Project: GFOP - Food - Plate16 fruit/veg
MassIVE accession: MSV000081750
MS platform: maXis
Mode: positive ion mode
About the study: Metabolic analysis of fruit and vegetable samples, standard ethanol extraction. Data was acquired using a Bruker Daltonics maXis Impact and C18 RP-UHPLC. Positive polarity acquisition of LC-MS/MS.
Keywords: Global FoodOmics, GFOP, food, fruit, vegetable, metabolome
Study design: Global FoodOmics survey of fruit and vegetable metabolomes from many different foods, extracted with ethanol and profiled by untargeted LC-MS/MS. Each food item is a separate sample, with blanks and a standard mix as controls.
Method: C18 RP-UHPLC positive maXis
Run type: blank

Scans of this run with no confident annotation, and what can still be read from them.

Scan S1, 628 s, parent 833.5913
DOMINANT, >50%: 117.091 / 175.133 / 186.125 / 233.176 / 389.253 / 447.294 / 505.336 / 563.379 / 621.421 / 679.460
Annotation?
Not annotated.

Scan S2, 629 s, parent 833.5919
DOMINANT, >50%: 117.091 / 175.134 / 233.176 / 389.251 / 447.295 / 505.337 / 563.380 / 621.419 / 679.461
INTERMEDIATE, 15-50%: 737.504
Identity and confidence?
No annotation.

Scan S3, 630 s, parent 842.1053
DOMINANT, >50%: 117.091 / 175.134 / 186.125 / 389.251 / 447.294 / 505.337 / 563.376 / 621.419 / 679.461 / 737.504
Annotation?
Low-mass fragments fit 117.091 C6H13O2+.

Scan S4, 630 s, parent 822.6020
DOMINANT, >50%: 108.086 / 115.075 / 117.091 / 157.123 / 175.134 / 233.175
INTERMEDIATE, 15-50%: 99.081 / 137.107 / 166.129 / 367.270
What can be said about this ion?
Low-mass fragments fit 157.123 C9H17O2+, 137.107 C8H13N2+, 117.091 C6H13O2+, 99.081 C6H11O+.

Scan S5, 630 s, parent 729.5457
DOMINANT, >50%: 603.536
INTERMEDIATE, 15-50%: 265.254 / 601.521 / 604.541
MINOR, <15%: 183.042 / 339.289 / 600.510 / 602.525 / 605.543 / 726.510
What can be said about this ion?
Main product ions: 603.536 C39H71O4+, 601.521 C39H69O4+. Tentatively CCCCCC=CCC=CCCCCCCCC(=O)OC(COC(=O)CCCCCCCCCCCCCCCCC)COP(=O)(O)OCC or a related isomer (C41H77O8P, [M+H]+).
Chance of each structure for C41H77O8P [M+H]+: 0.54 CCCCCC=CCC=CCCCCCCCC(=O)OC(COC(=O)CCCCCCCCCCCCCCCCC)COP(=O)(O)OCC; 0.46 something else

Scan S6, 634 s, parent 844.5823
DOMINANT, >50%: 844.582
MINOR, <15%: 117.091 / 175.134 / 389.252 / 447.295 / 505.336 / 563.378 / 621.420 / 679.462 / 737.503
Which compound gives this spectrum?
Low-mass fragments fit 117.091 C6H13O2+.

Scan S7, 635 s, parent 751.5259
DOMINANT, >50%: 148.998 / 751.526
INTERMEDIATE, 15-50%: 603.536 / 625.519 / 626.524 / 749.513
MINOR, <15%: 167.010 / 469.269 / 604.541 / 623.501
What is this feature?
Assigned ions: 603.536 C39H71O4+, 148.998 C2H7NaO4P+. Likely formula C41H77O8P ([M+Na]+, ion C41H77NaO8P+). Likely class: Glycerophospholipids.
Chance of each structure for C41H77O8P [M+Na]+: 0.30 CCCCCCCCC=CCCCCCCCC(=O)OCC(COP(=O)(O)OCC)OC(=O)CCCCCCCC=CCCCCCCCC; 0.07 CCCCCCCCC=CCCCCCCCC(=O)OCC(COP(=O)(OC)OC)OC(=O)CCCCCCCC=CCCCCCCCC; 0.63 something else

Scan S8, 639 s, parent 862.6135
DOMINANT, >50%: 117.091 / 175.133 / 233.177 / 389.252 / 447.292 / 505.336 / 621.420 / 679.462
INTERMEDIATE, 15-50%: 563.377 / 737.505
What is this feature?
Unknown.

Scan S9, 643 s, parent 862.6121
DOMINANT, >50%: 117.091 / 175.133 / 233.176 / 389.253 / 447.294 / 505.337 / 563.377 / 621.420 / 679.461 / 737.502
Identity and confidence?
Low-mass fragments fit 117.091 C6H13O2+.

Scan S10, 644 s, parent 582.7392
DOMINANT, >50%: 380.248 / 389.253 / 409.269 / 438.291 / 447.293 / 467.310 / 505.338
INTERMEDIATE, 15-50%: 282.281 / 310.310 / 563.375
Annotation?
Unknown.

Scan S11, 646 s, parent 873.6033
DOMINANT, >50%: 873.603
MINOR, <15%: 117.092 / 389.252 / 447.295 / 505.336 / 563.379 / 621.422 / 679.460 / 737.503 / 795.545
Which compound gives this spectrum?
Low-mass fragments fit 117.092 C6H13O2+.

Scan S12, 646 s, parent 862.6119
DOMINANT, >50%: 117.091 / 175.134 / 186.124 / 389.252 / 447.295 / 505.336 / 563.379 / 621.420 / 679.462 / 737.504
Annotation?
No confident match or formula.

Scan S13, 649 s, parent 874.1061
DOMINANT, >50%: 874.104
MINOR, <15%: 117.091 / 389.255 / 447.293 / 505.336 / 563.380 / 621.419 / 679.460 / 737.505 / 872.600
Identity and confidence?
No annotation.

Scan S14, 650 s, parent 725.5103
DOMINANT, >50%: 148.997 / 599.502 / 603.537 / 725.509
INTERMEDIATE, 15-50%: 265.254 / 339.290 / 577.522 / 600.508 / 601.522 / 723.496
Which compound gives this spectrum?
The ion is C41H74O8P+. This scan alone may not settle the call.

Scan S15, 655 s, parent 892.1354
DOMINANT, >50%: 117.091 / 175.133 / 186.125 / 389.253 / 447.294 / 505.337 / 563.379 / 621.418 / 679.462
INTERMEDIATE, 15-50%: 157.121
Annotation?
Low-mass fragments fit 117.091 C6H13O2+.
